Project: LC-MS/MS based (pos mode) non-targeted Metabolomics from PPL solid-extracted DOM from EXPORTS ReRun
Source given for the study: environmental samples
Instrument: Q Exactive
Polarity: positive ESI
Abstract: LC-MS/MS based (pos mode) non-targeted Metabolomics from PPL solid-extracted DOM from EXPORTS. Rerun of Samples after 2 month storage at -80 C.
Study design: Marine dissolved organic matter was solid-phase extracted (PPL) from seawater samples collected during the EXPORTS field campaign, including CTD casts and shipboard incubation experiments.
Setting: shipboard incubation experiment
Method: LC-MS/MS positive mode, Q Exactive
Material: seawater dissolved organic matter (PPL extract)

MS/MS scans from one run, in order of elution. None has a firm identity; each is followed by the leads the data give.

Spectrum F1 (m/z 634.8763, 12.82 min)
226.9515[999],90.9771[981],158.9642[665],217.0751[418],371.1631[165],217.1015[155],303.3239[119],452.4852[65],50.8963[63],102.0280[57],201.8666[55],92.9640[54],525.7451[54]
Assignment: Reads as inorganic or metal-containing ion. (p = 0.80)

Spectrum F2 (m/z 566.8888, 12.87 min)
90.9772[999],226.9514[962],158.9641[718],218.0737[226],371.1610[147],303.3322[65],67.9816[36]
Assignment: Reads as inorganic or metal-containing ion. (p = 0.80)

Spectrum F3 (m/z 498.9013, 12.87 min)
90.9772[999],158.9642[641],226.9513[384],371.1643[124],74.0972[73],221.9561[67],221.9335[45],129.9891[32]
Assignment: Reads as salt cluster ion (C7H3O10F6Na6+). (p = 0.96)

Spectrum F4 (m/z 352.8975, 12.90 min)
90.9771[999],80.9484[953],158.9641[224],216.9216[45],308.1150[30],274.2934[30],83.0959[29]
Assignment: Reads as inorganic or metal-containing ion. (p = 0.80)

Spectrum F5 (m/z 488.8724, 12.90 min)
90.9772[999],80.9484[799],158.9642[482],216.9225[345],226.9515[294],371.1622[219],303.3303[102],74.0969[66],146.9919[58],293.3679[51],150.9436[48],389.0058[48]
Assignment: Reads as inorganic or metal-containing ion. (p = 0.80)

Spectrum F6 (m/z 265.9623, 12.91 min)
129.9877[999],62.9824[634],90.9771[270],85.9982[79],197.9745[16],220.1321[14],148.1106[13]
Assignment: Reads as inorganic or metal-containing ion. (p = 0.80)

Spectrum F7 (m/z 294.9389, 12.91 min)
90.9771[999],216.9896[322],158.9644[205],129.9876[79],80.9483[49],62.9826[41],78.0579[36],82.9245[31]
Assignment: Reads as inorganic or metal-containing ion. (p = 0.80)

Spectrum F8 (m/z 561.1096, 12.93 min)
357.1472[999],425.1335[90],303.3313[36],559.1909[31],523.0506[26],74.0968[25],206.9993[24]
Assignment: Formula candidates: C19H27N2NaO14P+ (score 0.14, explains 75%).

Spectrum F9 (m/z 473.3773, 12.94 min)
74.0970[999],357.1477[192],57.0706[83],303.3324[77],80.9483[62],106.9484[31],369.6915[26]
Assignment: Formula candidates: C26H53N2O3S+ (score 0.12, explains 39%). Low-mass fragments fit 74.0970 C4H12N+.

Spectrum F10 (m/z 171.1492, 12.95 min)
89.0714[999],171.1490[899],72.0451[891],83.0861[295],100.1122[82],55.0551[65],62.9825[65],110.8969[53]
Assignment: Likely formula C9H18N2O ([M+H]+, ion C9H19N2O+). (p = 0.90).
Peaks: 171.1490 = C9H19N2O+ (precursor); 100.1122 = C6H14N+ (C3H5NO lost); 89.0714 = C3H9N2O+ (C6H10 lost); 83.0861 = C6H11+ (C3H8N2O lost); 72.0451 = C3H6NO+ (C6H13N lost); 55.0551 = C4H7+ (C5H12N2O lost)
Candidates for C9H18N2O [M+H]+, with the chance of each: 0.19 3-Cyclohexyl-1,1-dimethylurea, CN(C)C(=O)NC1CCCCC1; 0.81 something else

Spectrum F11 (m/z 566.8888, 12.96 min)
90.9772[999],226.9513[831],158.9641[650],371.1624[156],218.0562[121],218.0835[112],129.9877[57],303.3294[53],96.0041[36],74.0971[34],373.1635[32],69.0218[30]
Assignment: Reads as inorganic or metal-containing ion. (p = 0.80)

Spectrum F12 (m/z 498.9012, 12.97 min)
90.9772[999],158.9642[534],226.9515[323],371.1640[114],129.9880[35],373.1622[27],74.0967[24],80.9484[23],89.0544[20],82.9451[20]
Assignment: Reads as salt cluster ion (C7H3O10F6Na6+). (p = 0.96)

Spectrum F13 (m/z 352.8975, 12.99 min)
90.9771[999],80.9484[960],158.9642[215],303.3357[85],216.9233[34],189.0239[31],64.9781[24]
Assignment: Reads as inorganic or metal-containing ion. (p = 0.80)

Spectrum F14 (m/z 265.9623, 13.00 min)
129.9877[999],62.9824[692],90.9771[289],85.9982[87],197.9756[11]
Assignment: Reads as inorganic or metal-containing ion. (p = 0.80)

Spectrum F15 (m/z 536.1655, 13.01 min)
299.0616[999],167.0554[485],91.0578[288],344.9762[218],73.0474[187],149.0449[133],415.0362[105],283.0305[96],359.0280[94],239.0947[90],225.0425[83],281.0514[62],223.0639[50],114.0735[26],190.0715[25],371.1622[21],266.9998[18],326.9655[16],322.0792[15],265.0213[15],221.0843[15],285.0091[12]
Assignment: Reads as siloxane background ion. (p = 0.95)

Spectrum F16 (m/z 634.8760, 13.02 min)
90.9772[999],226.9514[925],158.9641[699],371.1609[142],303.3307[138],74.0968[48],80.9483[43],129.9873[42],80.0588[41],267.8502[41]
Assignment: Reads as inorganic or metal-containing ion. (p = 0.80)

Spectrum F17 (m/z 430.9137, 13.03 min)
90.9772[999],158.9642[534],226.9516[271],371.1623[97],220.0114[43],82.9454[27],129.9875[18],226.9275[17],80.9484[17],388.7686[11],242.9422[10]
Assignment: Reads as salt cluster ion (C6H6O12Na7+). (p = 0.84)

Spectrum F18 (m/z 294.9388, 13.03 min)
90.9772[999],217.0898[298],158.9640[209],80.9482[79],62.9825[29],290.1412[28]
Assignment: Reads as inorganic or metal-containing ion. (p = 0.80)

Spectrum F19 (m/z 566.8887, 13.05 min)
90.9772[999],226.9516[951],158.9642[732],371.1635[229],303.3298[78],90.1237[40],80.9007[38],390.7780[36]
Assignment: Reads as inorganic or metal-containing ion. (p = 0.80)

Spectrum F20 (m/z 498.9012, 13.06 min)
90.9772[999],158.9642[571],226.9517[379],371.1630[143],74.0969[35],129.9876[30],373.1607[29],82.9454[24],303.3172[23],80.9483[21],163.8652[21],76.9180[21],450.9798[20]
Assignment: Reads as salt cluster ion (C7H3O10F6Na6+). (p = 0.96)

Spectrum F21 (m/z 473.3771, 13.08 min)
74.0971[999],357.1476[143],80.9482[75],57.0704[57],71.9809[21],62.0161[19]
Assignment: Formula candidates: C26H53N2O3S+ (score 0.21, explains 57%). Low-mass fragments fit 74.0971 C4H12N+, 57.0704 C4H9+.

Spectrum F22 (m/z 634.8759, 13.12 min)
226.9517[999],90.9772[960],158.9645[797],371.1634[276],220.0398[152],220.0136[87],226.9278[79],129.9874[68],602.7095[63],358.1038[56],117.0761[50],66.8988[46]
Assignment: Reads as inorganic or metal-containing ion. (p = 0.80)
